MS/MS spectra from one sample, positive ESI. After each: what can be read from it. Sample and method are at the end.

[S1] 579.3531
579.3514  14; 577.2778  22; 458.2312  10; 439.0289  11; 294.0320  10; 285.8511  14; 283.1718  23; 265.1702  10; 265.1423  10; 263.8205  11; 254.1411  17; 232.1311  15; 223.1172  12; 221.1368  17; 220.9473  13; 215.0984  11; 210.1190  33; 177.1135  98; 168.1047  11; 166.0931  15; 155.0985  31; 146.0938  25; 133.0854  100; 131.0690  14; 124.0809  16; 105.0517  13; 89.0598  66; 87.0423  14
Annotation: Ion formula probably C32H51O9+. This scan alone may not settle the call. Eluted at 233 s.

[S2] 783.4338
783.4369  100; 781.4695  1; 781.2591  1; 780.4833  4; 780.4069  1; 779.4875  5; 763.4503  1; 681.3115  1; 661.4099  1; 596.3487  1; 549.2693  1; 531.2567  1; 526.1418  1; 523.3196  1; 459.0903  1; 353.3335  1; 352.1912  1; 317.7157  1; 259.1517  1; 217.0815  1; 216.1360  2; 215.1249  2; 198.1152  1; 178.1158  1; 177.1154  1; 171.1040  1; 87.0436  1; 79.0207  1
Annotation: The ion is C35H68NaO17+. Another ion of the same compound would help confirm this. Eluted at 240 s.

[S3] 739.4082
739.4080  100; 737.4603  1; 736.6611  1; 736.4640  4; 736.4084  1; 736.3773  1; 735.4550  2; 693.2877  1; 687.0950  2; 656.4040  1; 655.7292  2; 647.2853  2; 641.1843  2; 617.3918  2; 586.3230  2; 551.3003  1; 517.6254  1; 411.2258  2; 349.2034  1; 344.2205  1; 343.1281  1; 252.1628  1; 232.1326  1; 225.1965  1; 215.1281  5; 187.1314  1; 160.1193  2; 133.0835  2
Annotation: The ion is C33H64NaO16+. Another ion of the same compound would help confirm this. Eluted at 239 s.

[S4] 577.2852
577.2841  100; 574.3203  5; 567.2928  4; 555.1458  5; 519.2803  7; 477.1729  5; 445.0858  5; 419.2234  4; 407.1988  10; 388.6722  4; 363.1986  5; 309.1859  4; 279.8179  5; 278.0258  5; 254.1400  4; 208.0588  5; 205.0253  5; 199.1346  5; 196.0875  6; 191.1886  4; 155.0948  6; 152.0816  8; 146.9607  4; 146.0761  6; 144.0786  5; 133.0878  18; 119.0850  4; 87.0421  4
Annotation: Low-mass fragments fit 152.0816 C7H10N3O+, 119.0850 C9H11+. No formula scored well. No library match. Eluted at 231 s.

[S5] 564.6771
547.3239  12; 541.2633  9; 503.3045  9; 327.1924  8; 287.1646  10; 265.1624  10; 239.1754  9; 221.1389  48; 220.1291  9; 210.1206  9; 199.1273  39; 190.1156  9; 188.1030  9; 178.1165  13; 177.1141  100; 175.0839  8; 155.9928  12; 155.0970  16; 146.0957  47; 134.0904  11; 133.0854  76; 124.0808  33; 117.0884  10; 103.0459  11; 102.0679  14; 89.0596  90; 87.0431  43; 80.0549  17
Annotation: Low-mass fragments fit 146.0957 C10H12N+, 89.0596 C4H9O2+, 87.0431 C4H7O2+. Often a marker: 89.0596 (polyethylene glycol unit); isomers are possible. No formula scored well. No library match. Eluted at 232 s.

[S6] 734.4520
734.4507  100 <precursor>; 717.4410  22; 713.3652  9; 699.4153  13 <C33H63O15+ (loss of H2O + NH3)>; 672.0127  8; 617.3873  11 <C32H57O11+>; 551.3000  11; 485.1268  9; 463.1909  10; 433.8778  7; 427.2434  8; 416.8292  9; 389.2958  7; 376.7583  7; 347.2041  18; 329.1951  8 <C17H29O6+>; 327.0331  7 <C13H11O10+>; 312.1948  9 <C20H26NO2+>; 303.1833  28 <C18H25NO3+•>; 241.1443  16 <C13H21O4+>; 216.1301  12; 215.1275  99 <C11H19O4+>; 198.9906  7; 197.1183  23 <C11H17O3+>; 183.1386  12 <C11H19O2+>; 133.0872  22; 89.0575  13; 87.0450  17 <C4H7O2+>
Annotation: The ion is C33H68NO16+. This scan alone may not settle the call. Eluted at 239 s.

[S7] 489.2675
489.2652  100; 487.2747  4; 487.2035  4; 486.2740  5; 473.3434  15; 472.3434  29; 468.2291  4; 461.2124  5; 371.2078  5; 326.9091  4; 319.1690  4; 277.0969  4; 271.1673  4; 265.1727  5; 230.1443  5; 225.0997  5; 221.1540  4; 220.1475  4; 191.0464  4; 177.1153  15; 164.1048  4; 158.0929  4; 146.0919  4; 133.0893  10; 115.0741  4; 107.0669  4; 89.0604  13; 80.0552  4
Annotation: Low-mass fragments fit 146.0919 C5H12N3O2+, 89.0604 C4H9O2+. Often a marker: 89.0604 (polyethylene glycol unit); isomers are possible. No formula scored well. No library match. Eluted at 239 s.

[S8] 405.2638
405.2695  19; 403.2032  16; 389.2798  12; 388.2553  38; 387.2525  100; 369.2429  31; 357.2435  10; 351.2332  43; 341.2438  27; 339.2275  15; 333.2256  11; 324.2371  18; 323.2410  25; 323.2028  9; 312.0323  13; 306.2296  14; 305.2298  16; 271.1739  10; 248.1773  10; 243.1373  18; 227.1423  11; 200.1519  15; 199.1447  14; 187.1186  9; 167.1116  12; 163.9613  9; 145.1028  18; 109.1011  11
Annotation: The ion is C24H37O5+. Eluted at 238 s.

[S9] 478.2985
478.2993  100 <precursor>; 399.3432  6; 398.3425  20 <C27H44NO+ (loss of SO3)>; 382.3311  4; 381.3326  18; 380.3298  91 <C27H42N+ (loss of H2O4S)>; 177.1130  4
Annotation: Ion formula probably C27H44NO4S+. Class: Steroids and steroid derivatives. Eluted at 235 s.

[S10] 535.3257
533.2588  28; 498.2465  6; 309.1989  5; 280.1559  6; 265.1446  9 <C15H21O4+>; 243.1500  13; 221.1377  18; 210.1163  13; 199.1256  18; 186.1144  6; 185.1165  10 <C10H17O3+>; 178.1181  5; 177.1146  40; 168.1085  7; 166.0878  6; 155.1001  18; 146.0964  6; 133.0869  100; 131.0717  8; 124.0777  19; 116.9604  4; 113.0616  8; 111.0722  7; 107.0710  9 <C4H11O3+>; 102.0670  18; 89.0602  55; 87.0447  21 <C4H7O2+>; 80.0551  17
Annotation: Ion formula probably C30H47O8+. This scan alone may not settle the call. Eluted at 229 s.

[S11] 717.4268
717.4232  21 <precursor>; 700.4145  14; 699.4172  15 <C33H63O15+ (loss of H2O)>; 655.3890  4 <C31H59O14+ (loss of C2H6O2)>; 523.3179  4; 347.2029  7; 329.1968  5 <C17H29O6+>; 303.1840  11; 259.1546  19 <C13H23O5+>; 241.1431  5 <C13H21O4+>; 216.1309  7; 215.1279  100 <C11H19O4+>; 177.1139  7; 175.1027  4; 133.0906  9; 131.0833  5; 89.0584  5
Annotation: Ion formula probably C33H65O16+. This scan alone may not settle the call. Eluted at 237 s.

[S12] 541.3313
524.3112  17; 523.3091  46; 479.2844  10; 479.2538  10; 452.8145  8; 303.1823  16 <C15H27O6+>; 276.8484  9; 270.8423  8; 265.1626  11; 259.1535  11 <C13H23O5+>; 221.1372  28 <C10H21O5+>; 216.1344  18; 215.1288  100 <C11H19O4+>; 199.1281  9; 188.1032  32; 181.1121  8; 177.1145  61; 166.0901  13; 155.1039  28 <C7H16NaO2+>; 146.0914  10; 144.0769  26; 134.0877  12; 133.0857  87; 124.0829  27; 117.0929  9; 102.0679  12; 89.0596  69 <C4H9O2+>; 84.0440  10
Annotation: Ion formula probably C27H50NaO9+. This spectrum alone may not be enough to confirm it. Eluted at 230 s.
Candidates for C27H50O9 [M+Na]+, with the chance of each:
  CCCCCCCCC(CC(=O)O)OC(=O)CC(CCCCCCC)OC1OC(C)C(O)C(O)C1O (in silico), p=9%
  CCCCCCCC(CC(=O)OC)OC(=O)CC(CCCCCCC)OC1OC(C)C(O)C(O)C1O (in silico), p=3%
  not listed, p=88%

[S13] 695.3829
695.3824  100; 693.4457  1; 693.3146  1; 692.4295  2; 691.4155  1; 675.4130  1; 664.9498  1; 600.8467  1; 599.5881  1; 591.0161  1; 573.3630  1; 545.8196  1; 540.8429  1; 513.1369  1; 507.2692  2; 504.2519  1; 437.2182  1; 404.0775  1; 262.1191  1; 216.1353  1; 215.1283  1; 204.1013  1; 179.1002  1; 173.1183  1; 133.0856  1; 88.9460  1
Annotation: The ion is C31H60NaO15+. Another ion of the same compound would help confirm this. Eluted at 236 s.

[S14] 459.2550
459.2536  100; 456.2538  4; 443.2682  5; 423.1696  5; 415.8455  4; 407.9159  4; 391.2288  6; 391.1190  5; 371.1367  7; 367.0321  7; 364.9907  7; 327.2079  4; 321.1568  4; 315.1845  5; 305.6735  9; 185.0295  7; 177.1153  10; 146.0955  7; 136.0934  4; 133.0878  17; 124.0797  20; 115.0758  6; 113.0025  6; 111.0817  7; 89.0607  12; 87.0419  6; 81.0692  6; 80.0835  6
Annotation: Low-mass fragments fit 115.0758 C6H11O2+, 89.0607 C4H9O2+, 81.0692 C6H9+. Often a marker: 89.0607 (polyethylene glycol unit); isomers are possible. No formula scored well. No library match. Eluted at 237 s.

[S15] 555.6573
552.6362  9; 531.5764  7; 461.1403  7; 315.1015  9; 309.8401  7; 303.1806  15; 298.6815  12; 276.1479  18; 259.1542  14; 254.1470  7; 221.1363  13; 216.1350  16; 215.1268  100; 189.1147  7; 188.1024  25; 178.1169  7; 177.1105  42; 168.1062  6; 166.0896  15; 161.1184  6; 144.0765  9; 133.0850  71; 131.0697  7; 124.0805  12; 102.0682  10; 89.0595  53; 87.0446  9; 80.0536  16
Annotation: Low-mass fragments fit 144.0765 C5H10N3O2+, 89.0595 C4H9O2+, 87.0446 C4H7O2+. Often a marker: 89.0595 (polyethylene glycol unit); isomers are possible. No formula scored well. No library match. Eluted at 230 s.

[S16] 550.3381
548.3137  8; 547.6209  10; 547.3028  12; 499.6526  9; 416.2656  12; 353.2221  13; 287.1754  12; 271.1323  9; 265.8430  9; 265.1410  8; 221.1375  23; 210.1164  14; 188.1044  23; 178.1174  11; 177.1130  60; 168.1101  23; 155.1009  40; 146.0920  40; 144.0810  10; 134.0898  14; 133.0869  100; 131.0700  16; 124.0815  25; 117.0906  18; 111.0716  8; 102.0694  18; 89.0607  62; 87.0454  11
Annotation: Low-mass fragments fit 146.0920 C5H12N3O2+, 144.0810 C10H10N+, 89.0607 C4H9O2+. Often a marker: 89.0607 (polyethylene glycol unit); isomers are possible. No formula scored well. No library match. Eluted at 231 s.

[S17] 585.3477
585.3505  11 <precursor>; 569.3295  7; 568.3366  6; 567.3377  43 <C27H51O12+ (loss of H2O)>; 558.0101  5; 523.3129  6 <C25H47O11+ (loss of C2H6O2)>; 391.2305  13 <C19H35O8+>; 347.2051  10 <C17H31O7+>; 303.1792  16 <C15H27O6+>; 259.1526  17 <C13H23O5+>; 254.1411  4; 216.1292  15; 215.1293  100; 197.1175  6 <C11H17O3+>; 177.1115  12 <C8H17O4+>; 133.0859  14; 89.0614  8
Annotation: Ion formula probably C27H53O13+. This scan alone may not settle the call. Eluted at 231 s.
Candidates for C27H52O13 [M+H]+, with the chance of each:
  C#CCOCCOCCOCCOCCOCCOCCOCCOCCOCCOCCOCCOCCO, p=24%
  not listed, p=76%

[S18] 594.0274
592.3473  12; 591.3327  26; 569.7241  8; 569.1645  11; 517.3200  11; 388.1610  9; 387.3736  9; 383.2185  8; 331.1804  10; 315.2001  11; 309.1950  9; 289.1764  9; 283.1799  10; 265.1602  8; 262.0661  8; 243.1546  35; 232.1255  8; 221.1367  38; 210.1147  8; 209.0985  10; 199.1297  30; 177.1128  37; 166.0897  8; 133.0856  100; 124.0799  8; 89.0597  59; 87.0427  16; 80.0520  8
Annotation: Ion formula probably C25H20BrF3N3O4S+. Another ion of the same compound would help confirm this. Eluted at 234 s.

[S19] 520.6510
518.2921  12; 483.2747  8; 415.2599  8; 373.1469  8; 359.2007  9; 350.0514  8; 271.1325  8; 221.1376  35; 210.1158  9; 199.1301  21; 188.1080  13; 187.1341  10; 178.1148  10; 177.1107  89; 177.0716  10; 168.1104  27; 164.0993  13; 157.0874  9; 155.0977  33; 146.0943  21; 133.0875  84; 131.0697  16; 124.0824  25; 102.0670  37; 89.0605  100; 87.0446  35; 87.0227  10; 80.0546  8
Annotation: Low-mass fragments fit 89.0605 C4H9O2+, 87.0446 C4H7O2+. Often a marker: 89.0605 (polyethylene glycol unit); isomers are possible. No formula scored well. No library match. Eluted at 228 s.

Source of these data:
Source: Homo sapiens
Mass spectrometer: maXis impact HD
Extract: 90% ethanol-water
Method: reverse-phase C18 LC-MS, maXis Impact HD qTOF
Material: stool (fecal swab)
Study: American Gut Phase 1 - Metabolomics
Repository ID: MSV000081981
